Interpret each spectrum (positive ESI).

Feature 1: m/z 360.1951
144.0816 100 C10H10N+
91.0547 31 C7H7+
360.1945 30 C20H22N7+ precursor
189.1140 22 C10H13N4+
332.1904 7
143.0742 6
Interpretation: Tentatively c1ccc(Cn2cc(CNCc3cn(Cc4ccccc4)nn3)nn2)cc1 (C20H21N7, [M+H]+). Confidence 0.56. Elutes at 179 s.
Chance of each structure for C20H21N7 [M+H]+: c1ccc(Cn2cc(CNCc3cn(Cc4ccccc4)nn3)nn2)cc1: 0.56; other: 0.44

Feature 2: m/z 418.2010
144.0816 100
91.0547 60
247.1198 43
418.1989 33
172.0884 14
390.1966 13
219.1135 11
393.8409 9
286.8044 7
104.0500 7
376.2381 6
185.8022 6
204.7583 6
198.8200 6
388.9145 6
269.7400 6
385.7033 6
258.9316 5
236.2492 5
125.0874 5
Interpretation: Low-mass fragments fit 172.0884 C10H10N3+, 144.0816 C10H10N+, 104.0500 C7H6N+, 91.0547 C7H7+. Often a marker: 91.0547 (benzyl or tropylium); isomers are possible. Elutes at 183 s.

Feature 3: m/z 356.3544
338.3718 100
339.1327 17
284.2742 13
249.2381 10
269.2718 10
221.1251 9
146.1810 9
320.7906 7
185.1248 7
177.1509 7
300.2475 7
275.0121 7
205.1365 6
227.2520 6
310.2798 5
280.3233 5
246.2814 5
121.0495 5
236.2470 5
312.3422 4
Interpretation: Ion formula probably C22H46NO2+. Some main peaks are unassigned, so the spectrum may be mixed. Elutes at 185 s.

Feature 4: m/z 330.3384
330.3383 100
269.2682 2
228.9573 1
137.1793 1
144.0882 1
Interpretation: Ion formula probably C20H44NO2+. Elutes at 190 s.

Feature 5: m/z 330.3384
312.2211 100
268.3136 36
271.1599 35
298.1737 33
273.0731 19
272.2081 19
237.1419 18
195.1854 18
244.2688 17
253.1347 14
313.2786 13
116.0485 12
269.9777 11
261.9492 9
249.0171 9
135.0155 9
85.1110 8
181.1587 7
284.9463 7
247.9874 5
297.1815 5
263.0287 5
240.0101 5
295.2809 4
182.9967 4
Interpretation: Ion formula probably C20H44NO2+. Some main peaks are unassigned, so the spectrum may be mixed. Elutes at 190 s.

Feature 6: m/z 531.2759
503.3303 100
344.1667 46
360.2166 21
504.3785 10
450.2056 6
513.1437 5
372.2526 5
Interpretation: Composition C30H31N10+; not identified further. This scan alone may not settle the call. Some main peaks are unassigned, so the spectrum may be mixed. Elutes at 194 s.

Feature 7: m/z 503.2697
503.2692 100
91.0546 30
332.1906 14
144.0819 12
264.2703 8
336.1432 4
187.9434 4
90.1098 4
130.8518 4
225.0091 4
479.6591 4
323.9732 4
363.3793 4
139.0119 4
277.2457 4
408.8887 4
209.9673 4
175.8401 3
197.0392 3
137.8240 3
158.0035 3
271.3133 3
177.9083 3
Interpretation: Low-mass fragments fit 144.0819 C10H10N+, 91.0546 C7H7+. Often a marker: 91.0546 (benzyl or tropylium); isomers are possible. Elutes at 198 s.

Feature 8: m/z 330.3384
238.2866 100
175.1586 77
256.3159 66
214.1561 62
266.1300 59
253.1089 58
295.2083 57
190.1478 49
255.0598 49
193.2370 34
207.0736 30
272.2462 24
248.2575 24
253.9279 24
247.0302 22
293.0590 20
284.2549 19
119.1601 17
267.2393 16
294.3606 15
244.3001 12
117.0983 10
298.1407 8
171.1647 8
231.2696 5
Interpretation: Ion formula probably C20H44NO2+. Some main peaks are unassigned, so the spectrum may be mixed. Elutes at 201 s.

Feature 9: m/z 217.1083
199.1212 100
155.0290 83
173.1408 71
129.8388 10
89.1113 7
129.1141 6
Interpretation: Low-mass fragments fit 129.1141 C5H13N4+. Elutes at 201 s.

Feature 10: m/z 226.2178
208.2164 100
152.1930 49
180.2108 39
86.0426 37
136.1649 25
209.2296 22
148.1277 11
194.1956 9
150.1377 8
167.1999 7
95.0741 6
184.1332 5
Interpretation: Ion formula probably C14H28NO+. Another ion of the same compound would help confirm this. Some main peaks are unassigned, so the spectrum may be mixed. Elutes at 202 s.

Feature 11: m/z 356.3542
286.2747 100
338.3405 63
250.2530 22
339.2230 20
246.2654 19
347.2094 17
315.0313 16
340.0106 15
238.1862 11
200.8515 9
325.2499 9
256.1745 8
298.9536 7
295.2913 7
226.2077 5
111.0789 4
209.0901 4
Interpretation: C22H46NO2+; most likely C22H45NO2 as [M+H]+. No structure assigned. Elutes at 207 s.

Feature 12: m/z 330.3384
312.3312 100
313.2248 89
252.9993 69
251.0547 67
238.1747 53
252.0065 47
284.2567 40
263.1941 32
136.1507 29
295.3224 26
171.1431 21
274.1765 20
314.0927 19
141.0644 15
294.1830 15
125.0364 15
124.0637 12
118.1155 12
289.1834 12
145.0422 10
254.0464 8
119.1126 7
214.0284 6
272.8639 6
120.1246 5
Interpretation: Ion formula probably C20H44NO2+. Some main peaks are unassigned, so the spectrum may be mixed. Elutes at 211 s.

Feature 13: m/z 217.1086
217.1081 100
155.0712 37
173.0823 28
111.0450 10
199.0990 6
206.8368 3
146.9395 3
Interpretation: Precursor loses H2O to 199.0990. Formula candidates: C10H17O5+ 0.82. The first would be C10H16O5 as [M+H]+. Assuming C10H17O5+: fragment formulas: 173.0823 C8H13O4+, 155.0712 C8H11O3+, 111.0450 C6H7O2+. Elutes at 223 s.

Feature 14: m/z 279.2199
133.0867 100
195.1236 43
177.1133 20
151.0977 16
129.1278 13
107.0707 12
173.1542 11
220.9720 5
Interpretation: Low-mass fragments fit 129.1278 C8H17O+. Elutes at 224 s.

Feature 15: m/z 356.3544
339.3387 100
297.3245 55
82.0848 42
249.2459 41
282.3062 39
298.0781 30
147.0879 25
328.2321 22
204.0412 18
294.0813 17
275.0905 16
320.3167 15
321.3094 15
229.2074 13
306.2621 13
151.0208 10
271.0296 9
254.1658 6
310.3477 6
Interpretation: Ion formula probably C22H46NO2+. This scan alone may not settle the call. Some main peaks are unassigned, so the spectrum may be mixed. Elutes at 227 s.

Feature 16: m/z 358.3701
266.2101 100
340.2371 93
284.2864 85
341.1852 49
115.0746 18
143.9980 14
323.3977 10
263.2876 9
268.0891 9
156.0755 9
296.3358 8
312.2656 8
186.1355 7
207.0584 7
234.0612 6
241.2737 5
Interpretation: Ion formula probably C22H48NO2+. This scan alone may not settle the call. Some main peaks are unassigned, so the spectrum may be mixed. Elutes at 228 s.

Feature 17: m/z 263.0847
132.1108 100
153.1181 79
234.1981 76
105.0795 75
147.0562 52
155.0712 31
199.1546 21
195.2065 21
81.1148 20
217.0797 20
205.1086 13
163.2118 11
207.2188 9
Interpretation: Precursor loses CH2O2 to 217.0797. Elutes at 231 s.

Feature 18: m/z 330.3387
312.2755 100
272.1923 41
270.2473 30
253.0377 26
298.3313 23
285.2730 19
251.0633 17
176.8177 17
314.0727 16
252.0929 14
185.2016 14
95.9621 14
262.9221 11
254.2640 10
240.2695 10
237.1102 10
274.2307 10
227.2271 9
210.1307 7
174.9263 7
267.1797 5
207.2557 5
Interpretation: Ion formula probably C20H44NO2+. This scan alone may not settle the call. Some main peaks are unassigned, so the spectrum may be mixed. Elutes at 233 s.

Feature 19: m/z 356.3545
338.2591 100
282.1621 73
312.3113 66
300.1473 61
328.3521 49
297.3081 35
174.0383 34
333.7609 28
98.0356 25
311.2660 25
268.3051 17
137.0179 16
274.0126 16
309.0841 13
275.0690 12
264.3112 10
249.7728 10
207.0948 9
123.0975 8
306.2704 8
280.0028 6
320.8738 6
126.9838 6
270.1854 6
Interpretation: Ion formula probably C22H46NO2+. This scan alone may not settle the call. Some main peaks are unassigned, so the spectrum may be mixed. Elutes at 238 s.

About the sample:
Sample origin: Homo sapiens
Instrument: LTQ Orbitrap Velos
Study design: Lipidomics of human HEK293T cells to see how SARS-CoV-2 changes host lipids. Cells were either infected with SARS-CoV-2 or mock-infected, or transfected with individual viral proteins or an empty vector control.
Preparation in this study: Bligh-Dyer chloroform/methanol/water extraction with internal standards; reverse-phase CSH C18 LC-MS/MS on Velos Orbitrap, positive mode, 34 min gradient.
Strain: HEK293T
Time: 48 h
Treatment: viral protein orf10 plasmid
Material: cells
Project: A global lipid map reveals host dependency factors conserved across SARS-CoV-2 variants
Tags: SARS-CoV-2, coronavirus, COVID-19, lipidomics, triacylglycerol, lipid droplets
